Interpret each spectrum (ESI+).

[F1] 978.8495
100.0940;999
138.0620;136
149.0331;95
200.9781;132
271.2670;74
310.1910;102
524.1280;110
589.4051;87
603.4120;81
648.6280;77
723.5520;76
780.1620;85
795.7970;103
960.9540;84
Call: Ion formula probably C63H112NO6+. Some main peaks are unassigned, so the spectrum may be mixed. It comes off at 2423 s.

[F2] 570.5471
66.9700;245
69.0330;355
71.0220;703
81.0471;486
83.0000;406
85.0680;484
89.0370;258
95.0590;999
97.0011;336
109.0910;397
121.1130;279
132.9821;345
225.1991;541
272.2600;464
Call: Not annotated. It comes off at 2420 s.

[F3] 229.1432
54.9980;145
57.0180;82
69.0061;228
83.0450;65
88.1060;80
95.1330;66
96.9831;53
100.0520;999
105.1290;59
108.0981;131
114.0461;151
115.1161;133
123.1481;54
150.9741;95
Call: Ion formula probably C12H21O4+. Confidence 0.58. It comes off at 2418 s.
Annotated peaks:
114.0461 C9H6+•

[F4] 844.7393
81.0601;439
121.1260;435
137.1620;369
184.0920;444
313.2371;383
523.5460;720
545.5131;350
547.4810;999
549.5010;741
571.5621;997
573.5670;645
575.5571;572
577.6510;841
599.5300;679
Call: Composition C53H98NO6+; not identified further. It comes off at 2422 s.

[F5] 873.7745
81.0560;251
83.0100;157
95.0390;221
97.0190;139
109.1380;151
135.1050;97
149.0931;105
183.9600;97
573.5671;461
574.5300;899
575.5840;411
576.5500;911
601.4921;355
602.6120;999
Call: Ion formula probably C55H102NO6+. What was isolated is the M+1 isotope of that ion. It comes off at 2423 s.

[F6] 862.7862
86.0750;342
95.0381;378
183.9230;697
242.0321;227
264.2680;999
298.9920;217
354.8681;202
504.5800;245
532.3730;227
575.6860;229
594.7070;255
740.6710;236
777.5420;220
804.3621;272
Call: Composition C54H104NO6+; not identified further. It comes off at 2422 s.

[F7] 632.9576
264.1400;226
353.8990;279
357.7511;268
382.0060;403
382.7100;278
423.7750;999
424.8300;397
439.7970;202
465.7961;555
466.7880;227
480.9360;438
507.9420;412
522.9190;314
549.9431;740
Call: Likely inorganic or metal-containing ion. Confidence 0.65. It comes off at 2415 s.

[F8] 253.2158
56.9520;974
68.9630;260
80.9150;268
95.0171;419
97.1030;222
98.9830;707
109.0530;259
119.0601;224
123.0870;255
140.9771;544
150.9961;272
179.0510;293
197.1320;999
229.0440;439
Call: Unassigned. It comes off at 2425 s.

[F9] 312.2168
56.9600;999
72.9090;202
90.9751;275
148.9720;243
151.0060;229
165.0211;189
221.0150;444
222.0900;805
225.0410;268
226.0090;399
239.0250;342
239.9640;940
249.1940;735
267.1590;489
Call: Ion formula probably C17H30NO4+. Some main peaks are unassigned, so the spectrum may be mixed. It comes off at 2418 s.

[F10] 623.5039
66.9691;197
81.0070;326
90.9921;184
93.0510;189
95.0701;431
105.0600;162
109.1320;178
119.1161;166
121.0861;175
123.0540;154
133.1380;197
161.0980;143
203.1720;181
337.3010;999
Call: Ion formula probably C39H68NaO4+. Another ion of the same compound would help confirm this. Some main peaks are unassigned, so the spectrum may be mixed. It comes off at 2422 s.

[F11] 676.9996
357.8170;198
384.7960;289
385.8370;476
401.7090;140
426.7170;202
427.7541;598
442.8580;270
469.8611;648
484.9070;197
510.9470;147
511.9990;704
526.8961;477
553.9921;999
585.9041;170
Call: Likely inorganic or metal-containing ion. Confidence 0.65. It comes off at 2424 s.

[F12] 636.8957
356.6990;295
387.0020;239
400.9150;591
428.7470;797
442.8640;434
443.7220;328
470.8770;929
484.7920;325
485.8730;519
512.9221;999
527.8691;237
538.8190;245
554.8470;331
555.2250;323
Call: Likely inorganic or metal-containing ion. Confidence 0.65. It comes off at 2415 s.

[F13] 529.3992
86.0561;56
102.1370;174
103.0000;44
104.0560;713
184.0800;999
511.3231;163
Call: Ion formula probably C32H53N2O4+. This scan alone may not settle the call. Some main peaks are unassigned, so the spectrum may be mixed. It comes off at 2424 s.

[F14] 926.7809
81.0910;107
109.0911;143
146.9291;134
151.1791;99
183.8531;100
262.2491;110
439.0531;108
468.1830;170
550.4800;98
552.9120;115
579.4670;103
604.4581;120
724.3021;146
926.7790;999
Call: Ion formula probably C58H104NO7+. Another ion of the same compound would help confirm this. It comes off at 2414 s.

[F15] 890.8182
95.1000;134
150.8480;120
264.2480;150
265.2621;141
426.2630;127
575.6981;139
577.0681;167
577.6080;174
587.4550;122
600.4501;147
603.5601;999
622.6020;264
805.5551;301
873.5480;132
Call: Ion formula probably C56H108NO6+. It comes off at 2424 s.

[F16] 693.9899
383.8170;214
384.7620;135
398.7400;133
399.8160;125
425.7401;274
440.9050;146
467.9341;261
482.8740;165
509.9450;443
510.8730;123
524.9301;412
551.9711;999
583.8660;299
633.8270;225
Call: Likely inorganic or metal-containing ion. Confidence 0.65. It comes off at 2424 s.

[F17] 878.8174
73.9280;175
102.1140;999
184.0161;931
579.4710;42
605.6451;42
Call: Ion formula probably C55H108NO6+. Some main peaks are unassigned, so the spectrum may be mixed. It comes off at 2420 s.

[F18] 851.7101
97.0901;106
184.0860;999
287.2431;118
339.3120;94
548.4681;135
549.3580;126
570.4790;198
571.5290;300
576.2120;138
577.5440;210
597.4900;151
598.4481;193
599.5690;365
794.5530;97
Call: Composition C53H96NaO6+; not identified further. This scan alone may not settle the call. It comes off at 2423 s.

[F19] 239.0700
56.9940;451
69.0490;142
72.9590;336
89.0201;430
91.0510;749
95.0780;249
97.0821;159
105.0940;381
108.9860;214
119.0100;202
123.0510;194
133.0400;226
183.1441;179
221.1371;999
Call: No annotation. It comes off at 2425 s.

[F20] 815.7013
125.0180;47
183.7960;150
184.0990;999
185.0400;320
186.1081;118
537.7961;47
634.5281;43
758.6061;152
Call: Tentatively the lipid SM 42:1;O2 (C47H95N2O6P, [M+H]+). Confidence 0.57. It comes off at 2414 s.
Annotated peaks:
184.0990 C12H12N2+•

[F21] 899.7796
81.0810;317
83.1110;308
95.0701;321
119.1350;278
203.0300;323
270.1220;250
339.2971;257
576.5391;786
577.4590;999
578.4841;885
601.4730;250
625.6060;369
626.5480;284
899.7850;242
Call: Ion formula probably C56H103N2O6+. Another ion of the same compound would help confirm this. Some main peaks are unassigned, so the spectrum may be mixed. It comes off at 2425 s.

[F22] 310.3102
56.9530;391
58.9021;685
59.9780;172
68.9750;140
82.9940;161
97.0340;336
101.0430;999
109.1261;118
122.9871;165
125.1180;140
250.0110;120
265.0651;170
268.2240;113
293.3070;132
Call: Ion formula probably C20H40NO+. This scan alone may not settle the call. Some main peaks are unassigned, so the spectrum may be mixed. It comes off at 2420 s.

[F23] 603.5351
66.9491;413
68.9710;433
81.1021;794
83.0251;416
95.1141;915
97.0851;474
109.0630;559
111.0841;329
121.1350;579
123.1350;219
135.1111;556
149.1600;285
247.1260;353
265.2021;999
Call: Ion formula probably C39H71O4+. It comes off at 2421 s.

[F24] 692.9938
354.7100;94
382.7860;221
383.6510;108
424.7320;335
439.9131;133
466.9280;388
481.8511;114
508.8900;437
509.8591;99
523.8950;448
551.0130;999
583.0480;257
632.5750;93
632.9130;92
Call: Likely inorganic or metal-containing ion. Confidence 0.65. It comes off at 2420 s.

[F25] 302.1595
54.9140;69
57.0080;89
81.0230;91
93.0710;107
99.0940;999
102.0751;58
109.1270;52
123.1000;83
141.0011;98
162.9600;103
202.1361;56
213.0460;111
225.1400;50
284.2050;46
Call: Composition C14H24NO6+; not identified further. This scan alone may not settle the call. Some main peaks are unassigned, so the spectrum may be mixed. It comes off at 2424 s.

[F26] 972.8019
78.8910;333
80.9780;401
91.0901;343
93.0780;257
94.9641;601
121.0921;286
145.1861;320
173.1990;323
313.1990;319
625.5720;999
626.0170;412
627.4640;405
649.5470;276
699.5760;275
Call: Composition C63H106NO6+; not identified further. Some main peaks are unassigned, so the spectrum may be mixed. It comes off at 2422 s.

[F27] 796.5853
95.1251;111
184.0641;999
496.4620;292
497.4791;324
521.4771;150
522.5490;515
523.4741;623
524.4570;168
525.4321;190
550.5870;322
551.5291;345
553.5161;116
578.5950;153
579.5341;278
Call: Ion formula probably C45H83NO8P+. Confidence 0.54. It comes off at 2425 s.
Annotated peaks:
523.4741 C36H61NO+•
553.5161 C35H69O4+
579.5341 C37H71O4+

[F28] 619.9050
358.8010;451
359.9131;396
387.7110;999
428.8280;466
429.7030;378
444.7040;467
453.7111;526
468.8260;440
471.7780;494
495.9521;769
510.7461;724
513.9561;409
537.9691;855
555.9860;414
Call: Likely inorganic or metal-containing ion. Confidence 0.65. It comes off at 2417 s.

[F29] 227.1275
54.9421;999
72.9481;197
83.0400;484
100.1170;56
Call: Ion formula probably C12H19O4+. This scan alone may not settle the call. Some main peaks are unassigned, so the spectrum may be mixed. It comes off at 2425 s.

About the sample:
Species: Homo sapiens
MS platform: Orbitrap Eclipse
Preparation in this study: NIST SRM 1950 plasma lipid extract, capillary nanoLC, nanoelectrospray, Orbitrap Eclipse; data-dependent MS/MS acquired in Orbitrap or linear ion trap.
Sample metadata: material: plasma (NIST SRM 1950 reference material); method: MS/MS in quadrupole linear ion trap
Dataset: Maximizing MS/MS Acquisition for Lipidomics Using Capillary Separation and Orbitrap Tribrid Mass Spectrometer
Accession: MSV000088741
